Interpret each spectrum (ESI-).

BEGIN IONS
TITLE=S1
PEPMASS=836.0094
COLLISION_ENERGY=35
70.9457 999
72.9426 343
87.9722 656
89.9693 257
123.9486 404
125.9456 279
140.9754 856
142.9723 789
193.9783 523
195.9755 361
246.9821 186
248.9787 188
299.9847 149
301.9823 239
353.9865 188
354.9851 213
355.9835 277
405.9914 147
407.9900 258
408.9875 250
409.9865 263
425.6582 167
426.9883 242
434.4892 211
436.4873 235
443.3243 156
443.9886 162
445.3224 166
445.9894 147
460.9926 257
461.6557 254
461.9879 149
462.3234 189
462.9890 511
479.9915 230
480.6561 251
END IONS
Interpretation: Likely multiply charged ion. This ion alone may not settle the call. The spectrum may be mixed. RT 2.3 min.

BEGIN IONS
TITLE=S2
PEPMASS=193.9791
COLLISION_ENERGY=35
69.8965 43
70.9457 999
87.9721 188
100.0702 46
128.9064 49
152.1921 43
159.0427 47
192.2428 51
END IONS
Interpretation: Likely inorganic or metal-containing ion. RT 2.3 min.

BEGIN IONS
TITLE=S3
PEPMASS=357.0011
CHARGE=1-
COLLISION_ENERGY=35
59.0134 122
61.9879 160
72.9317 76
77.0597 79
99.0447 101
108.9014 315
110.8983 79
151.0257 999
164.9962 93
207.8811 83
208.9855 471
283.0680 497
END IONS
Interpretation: No confident formula. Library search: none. RT 3.1 min.

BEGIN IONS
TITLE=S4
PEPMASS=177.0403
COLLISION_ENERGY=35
50.5821 78
55.6043 90
59.0133 129 C2H3O2-
61.4280 93
70.1989 78
84.8543 94
87.0084 999 C3H3O3- (C3H6O3 lost)
121.3538 96
129.2003 94
END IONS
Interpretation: Composition C6H9O6-; not identified further. RT 3.7 min.

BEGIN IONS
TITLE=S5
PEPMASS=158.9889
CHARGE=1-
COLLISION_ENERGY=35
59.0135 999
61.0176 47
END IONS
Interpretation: Tentative formulas, best first: C3H8ClO3S- (53% of fragment height). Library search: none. RT 5.2 min.

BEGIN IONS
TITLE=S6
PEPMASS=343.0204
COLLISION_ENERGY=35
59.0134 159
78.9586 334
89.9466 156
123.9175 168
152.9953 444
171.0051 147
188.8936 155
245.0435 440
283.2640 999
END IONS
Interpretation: Mass differences fit H3PO4 to 245.0435. No confident formula. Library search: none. RT 5.7 min.

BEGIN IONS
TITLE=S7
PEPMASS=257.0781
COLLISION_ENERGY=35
59.0135 999 C2H3O2-
78.9585 776
82.0293 220 C4H4NO-
96.9692 615
128.0351 941 C5H6NO3-
184.0015 218 C7H4O6-•
206.9102 214
239.0667 263 C10H11N2O5- (H2O lost)
243.3063 236
END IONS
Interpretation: Composition C10H13N2O6-; not identified further. Class: Carboxylic acids and derivatives. This scan alone may not settle the call. RT 6.0 min.

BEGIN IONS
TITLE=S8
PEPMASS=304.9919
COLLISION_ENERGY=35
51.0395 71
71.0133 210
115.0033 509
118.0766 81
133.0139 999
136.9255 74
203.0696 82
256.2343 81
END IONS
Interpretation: Tentative formulas, best first: C6H10O12P- (61% of fragment height). The first would be C6H11O12P as [M-H]-. Assuming C6H10O12P-: fragments: 133.0139 C4H5O5-, 115.0033 C4H3O4-, 71.0133 C3H3O2-. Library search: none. RT 6.0 min.

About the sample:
Organism or sample type: Vibrio cholerae
Mass spectrometer: Thermo Fusion Orbitrap
Study design: Vibrio cholerae wild type and mutants lacking (p)ppGpp synthesis/hydrolysis genes and/or dksA were profiled by untargeted metabolomics to understand increased beta-lactam sensitivity. Mutant metabolomes are compared with the wild type N16961 to find changes in cell wall and membrane metabolites.
Method: hilic neg
Strain: N16961 background
Material: bacterial cells
Data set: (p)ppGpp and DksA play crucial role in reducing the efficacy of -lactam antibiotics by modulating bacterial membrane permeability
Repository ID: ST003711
